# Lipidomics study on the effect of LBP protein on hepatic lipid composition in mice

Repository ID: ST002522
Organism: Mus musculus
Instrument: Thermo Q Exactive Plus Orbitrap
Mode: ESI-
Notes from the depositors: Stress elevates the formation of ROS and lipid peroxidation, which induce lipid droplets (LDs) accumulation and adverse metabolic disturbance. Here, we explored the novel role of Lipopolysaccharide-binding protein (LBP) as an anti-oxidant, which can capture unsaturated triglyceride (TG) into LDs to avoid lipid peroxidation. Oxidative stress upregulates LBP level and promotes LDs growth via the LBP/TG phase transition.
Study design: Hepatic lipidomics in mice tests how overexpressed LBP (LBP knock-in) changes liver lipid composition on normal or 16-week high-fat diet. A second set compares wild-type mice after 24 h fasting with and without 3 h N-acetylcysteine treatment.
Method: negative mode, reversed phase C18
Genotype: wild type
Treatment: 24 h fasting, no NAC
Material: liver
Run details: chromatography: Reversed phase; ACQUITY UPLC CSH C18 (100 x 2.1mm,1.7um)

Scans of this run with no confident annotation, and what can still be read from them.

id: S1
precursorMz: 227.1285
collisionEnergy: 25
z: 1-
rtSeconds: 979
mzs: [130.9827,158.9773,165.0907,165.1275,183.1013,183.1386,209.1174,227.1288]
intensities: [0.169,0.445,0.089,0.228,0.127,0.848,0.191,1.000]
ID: A weak lead: FA 12:2;O2, C12H20O4, [M-H]-. The spectrum may be mixed.
Peak formulas, by exact mass: 165.1275 C11H17O- (CH2O3 lost) | 183.1386 C11H19O2- (CO2 lost) | 209.1174 C12H17O3- (H2O lost) | 227.1288 C12H19O4- (precursor)

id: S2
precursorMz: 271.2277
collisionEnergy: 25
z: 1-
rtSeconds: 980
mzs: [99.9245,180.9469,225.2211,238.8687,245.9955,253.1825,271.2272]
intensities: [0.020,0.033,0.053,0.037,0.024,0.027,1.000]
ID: Ion formula probably C16H31O3-.

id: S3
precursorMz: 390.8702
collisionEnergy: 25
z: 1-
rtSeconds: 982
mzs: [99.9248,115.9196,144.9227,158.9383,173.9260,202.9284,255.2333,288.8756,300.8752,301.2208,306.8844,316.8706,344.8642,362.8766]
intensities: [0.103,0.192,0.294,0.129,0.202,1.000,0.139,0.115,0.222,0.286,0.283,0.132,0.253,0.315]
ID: Reads as inorganic or metal-containing ion.

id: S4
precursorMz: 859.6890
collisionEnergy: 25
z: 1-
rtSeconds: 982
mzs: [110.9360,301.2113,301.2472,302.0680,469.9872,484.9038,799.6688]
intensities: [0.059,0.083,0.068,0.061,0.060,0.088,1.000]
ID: Likely the lipid SM 42:1;O2 (C47H95N2O6P, [M+HCOO]-). This scan alone may not settle the call.
Peak formulas, by exact mass: 799.6688 C46H92N2O6P- (C2H4O2 lost)

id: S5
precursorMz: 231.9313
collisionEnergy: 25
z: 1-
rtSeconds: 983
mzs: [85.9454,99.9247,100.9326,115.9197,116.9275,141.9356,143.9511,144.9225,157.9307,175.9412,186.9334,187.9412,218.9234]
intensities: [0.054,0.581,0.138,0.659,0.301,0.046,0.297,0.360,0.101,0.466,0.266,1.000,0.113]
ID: Reads as inorganic or metal-containing ion.

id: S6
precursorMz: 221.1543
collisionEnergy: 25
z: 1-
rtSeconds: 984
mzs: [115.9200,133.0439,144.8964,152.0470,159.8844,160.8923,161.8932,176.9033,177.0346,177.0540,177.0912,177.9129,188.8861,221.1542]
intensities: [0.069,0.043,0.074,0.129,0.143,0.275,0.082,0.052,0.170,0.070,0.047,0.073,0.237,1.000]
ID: Ion formula probably C14H21O2-. Possibly formed in the source. The spectrum may be mixed.

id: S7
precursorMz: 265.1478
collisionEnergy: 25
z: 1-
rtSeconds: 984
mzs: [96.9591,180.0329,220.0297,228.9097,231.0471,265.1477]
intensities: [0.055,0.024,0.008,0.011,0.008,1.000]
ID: Ion formula probably C12H25O4S-.
Candidates for C12H26O4S [M-H]-, with the chance of each: Dodecyl sulfate, CCCCCCCCCCCCOS(=O)(=O)O, p=0.30 | other, p=0.70
Peak formulas, by exact mass: 96.9591 HO4S- | 265.1477 C12H25O4S- (precursor)

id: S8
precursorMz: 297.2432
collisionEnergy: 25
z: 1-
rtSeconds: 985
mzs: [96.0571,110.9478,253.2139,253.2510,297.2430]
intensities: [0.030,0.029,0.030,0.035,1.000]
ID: Ion formula probably C18H33O3-. This scan alone may not settle the call.
